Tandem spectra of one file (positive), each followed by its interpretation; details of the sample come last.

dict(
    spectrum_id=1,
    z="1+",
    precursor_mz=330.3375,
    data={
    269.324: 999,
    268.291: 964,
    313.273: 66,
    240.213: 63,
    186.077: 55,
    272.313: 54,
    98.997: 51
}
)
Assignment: Best ion formula, uncertain: C20H44NO2+. Much of the strong signal is not assigned to this ion. Observed at 916 s.

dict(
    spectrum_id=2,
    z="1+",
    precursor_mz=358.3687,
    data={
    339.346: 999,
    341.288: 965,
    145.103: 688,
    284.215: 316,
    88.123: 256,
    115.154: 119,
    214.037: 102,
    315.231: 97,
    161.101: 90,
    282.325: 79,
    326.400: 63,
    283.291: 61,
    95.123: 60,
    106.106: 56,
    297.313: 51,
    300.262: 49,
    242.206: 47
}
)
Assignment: Best ion formula, uncertain: C22H48NO2+. Observed at 919 s.

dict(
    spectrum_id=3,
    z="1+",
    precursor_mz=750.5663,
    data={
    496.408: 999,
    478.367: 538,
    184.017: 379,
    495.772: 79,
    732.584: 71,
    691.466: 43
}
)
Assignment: Best ion formula, uncertain: C40H81NO9P+. A better scan would help confirm this. Observed at 921 s.

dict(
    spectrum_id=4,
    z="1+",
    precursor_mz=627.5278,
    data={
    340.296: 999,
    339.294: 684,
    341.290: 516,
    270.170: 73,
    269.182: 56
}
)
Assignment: Best ion formula, uncertain: C41H69O4+. What was isolated is the M+2 isotope of that ion. Observed at 927 s.

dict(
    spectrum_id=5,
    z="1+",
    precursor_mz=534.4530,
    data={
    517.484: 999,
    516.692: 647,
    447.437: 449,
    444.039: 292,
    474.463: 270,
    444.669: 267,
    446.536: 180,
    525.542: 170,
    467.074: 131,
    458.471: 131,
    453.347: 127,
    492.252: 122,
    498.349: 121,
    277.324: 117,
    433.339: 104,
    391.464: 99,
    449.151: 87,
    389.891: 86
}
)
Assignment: Best ion formula, uncertain: C33H60NO4+. Much of the strong signal is not assigned to this ion. Observed at 931 s.

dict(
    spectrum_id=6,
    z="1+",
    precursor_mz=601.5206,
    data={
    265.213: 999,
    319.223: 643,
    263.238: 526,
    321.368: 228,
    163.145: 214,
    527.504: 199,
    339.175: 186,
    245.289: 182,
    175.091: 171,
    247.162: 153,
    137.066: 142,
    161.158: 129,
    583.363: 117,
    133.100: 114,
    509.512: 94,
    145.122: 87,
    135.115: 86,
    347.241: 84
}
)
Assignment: Best ion formula, uncertain: C39H69O4+. Much of the strong signal is not assigned to this ion. Observed at 935 s.

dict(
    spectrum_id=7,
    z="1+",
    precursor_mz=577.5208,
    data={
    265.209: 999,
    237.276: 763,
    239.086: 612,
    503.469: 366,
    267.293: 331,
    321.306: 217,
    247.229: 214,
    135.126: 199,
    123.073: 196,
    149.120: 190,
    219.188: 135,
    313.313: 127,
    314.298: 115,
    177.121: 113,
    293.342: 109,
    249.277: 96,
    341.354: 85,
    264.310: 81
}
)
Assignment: The ion is C37H69O4+. A better scan would help confirm this. Much of the strong signal is not assigned to this ion. Observed at 936 s.

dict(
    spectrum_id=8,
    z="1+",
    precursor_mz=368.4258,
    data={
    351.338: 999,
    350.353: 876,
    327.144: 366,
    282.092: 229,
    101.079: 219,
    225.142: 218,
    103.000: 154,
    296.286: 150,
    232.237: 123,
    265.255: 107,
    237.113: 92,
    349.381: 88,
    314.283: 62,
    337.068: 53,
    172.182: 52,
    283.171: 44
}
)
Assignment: Best ion formula, uncertain: C25H54N+. Much of the strong signal is not assigned to this ion. Observed at 937 s.

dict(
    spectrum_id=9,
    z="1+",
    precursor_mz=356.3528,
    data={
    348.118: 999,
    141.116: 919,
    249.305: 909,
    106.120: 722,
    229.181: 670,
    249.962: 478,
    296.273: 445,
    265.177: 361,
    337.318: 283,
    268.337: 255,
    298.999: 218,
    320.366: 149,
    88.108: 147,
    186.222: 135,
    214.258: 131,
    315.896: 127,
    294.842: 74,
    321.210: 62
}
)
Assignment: Best ion formula, uncertain: C22H46NO2+. Observed at 938 s.

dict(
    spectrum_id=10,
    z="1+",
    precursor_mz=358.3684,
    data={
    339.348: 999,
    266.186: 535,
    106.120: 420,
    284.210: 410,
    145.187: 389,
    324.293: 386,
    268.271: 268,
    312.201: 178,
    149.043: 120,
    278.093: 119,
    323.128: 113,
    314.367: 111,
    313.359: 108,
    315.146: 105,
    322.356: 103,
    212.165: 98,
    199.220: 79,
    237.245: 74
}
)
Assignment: Best ion formula, uncertain: C22H48NO2+. Observed at 939 s.

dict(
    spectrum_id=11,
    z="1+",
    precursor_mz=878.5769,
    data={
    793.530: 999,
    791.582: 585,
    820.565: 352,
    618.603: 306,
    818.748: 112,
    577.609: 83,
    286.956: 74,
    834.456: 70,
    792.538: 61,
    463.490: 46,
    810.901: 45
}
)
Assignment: Best ion formula, uncertain: C45H85NO13P+. A better scan would help confirm this. Observed at 940 s.
Annotated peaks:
463.490 C32H63O+
791.582 C43H84O10P+
792.538 C41H79NO11P+
793.530 C44H76NO9P+•

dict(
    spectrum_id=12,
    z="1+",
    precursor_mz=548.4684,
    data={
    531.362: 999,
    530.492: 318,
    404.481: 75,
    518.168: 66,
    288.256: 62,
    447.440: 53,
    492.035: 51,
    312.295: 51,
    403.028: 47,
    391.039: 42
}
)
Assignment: Best ion formula, uncertain: C34H62NO4+. A better scan would help confirm this. Much of the strong signal is not assigned to this ion. Observed at 950 s.

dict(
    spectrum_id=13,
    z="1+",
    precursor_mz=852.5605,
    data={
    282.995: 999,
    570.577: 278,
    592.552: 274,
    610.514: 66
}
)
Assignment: Best ion formula, uncertain: C43H83NO13P+. A better scan would help confirm this. Observed at 954 s.

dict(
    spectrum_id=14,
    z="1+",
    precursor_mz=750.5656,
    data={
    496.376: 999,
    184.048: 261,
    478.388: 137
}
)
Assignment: Tentatively the lipid PC 32:0;O (C40H80NO9P, [M+H]+). A better scan would help confirm this. Observed at 956 s.
Annotated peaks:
496.376 C25H55NO6P+

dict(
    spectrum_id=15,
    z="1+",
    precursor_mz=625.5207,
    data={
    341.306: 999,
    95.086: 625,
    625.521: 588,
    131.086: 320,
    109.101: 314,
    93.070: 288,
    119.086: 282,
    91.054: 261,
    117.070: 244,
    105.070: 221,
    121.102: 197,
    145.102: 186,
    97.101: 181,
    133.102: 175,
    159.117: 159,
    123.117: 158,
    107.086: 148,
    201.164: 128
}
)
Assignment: Best ion formula, uncertain: C41H69O4+. Observed at 959 s.
Annotated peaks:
91.054 C7H7+
93.070 C7H9+
95.086 C7H11+
97.101 C7H13+
105.070 C8H9+
107.086 C8H11+
109.101 C8H13+
117.070 C9H9+
119.086 C9H11+
121.102 C9H13+
123.117 C9H15+
131.086 C10H11+
133.102 C10H13+
145.102 C11H13+
159.117 C12H15+
201.164 C15H21+
341.306 C21H41O3+
625.521 C41H69O4+ (precursor)

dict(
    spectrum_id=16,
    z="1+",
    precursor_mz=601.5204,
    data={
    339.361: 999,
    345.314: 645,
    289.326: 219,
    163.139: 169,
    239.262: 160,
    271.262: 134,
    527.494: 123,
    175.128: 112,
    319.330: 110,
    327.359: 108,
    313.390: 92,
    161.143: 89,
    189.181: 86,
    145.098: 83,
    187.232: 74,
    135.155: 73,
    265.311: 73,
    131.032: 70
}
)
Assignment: The ion is C39H69O4+. A better scan would help confirm this. Observed at 961 s.

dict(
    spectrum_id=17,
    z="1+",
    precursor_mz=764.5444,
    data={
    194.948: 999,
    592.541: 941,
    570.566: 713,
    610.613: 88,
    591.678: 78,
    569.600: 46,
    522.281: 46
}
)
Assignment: Best ion formula, uncertain: C40H79NO10P+. A better scan would help confirm this. Observed at 979 s.

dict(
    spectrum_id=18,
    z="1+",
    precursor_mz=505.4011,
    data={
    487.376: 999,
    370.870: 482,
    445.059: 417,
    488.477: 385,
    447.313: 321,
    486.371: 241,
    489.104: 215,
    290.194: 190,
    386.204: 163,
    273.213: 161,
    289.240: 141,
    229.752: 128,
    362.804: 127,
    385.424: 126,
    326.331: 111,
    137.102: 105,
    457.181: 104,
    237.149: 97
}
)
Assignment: Best ion formula, uncertain: C30H53N2O4+. A better scan would help confirm this. Much of the strong signal is not assigned to this ion. Observed at 981 s.

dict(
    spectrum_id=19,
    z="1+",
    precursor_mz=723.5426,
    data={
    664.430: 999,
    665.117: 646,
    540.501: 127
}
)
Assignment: The ion is C39H77N2NaO6P+. A better scan would help confirm this. Much of the strong signal is not assigned to this ion. Observed at 991 s.

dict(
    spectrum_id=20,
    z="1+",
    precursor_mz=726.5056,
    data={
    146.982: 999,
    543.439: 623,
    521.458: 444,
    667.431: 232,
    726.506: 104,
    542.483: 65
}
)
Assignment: Ion C38H74NNaO8P+, likely [M+Na]+ of C38H74NO8P; structure open. Likely class: Glycerophospholipids. Observed at 992 s.
Annotated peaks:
146.982 C2H5NaO4P+
521.458 C33H61O4+
543.439 C33H60NaO4+
667.431 C35H65NaO8P+
726.506 C38H74NNaO8P+ (precursor)

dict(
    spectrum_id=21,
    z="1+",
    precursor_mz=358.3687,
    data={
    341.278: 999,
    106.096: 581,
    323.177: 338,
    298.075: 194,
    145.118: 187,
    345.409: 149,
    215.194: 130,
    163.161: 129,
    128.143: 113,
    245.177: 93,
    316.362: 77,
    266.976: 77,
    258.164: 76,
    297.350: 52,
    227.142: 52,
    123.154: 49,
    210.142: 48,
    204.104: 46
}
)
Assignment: Best ion formula, uncertain: C22H48NO2+. Observed at 995 s.

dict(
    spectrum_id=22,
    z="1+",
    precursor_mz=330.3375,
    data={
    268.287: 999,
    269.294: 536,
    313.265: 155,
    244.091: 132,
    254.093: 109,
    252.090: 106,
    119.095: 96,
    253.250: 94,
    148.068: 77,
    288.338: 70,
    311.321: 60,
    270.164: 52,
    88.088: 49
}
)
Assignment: Best ion formula, uncertain: C20H44NO2+. Much of the strong signal is not assigned to this ion. Observed at 1002 s.

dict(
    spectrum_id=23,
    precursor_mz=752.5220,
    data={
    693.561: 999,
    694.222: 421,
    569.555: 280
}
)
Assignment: The ion is C40H76NNaO8P+. A better scan would help confirm this. Much of the strong signal is not assigned to this ion. Observed at 1003 s.

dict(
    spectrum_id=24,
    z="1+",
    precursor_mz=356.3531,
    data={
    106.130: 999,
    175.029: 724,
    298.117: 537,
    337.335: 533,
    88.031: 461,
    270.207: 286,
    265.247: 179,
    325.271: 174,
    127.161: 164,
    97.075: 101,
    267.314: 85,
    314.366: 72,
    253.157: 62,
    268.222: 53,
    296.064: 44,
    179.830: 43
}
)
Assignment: The ion is C22H46NO2+. Observed at 1005 s.

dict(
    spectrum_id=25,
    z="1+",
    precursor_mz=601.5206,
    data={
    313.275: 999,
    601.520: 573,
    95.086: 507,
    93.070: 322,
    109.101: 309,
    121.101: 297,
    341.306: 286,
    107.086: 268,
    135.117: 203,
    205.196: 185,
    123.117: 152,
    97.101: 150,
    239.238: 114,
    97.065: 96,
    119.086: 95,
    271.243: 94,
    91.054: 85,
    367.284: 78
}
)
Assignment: Best ion formula, uncertain: C39H69O4+. Observed at 1006 s.
Annotated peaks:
91.054 C7H7+
93.070 C7H9+
95.086 C7H11+
97.065 C6H9O+
97.101 C7H13+
107.086 C8H11+
109.101 C8H13+
119.086 C9H11+
121.101 C9H13+
123.117 C9H15+
135.117 C10H15+
205.196 C15H25+
239.238 C16H31O+
271.243 C20H31+
313.275 C19H37O3+
341.306 C21H41O3+
367.284 C22H39O4+
601.520 C39H69O4+ (precursor)

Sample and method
Organism or sample type: Homo sapiens
Mass spectrometer: LTQ Orbitrap Velos
Run details: strain: HEK293T; material: cells; time: 48 h; treatment: viral protein ORF3a plasmid
Data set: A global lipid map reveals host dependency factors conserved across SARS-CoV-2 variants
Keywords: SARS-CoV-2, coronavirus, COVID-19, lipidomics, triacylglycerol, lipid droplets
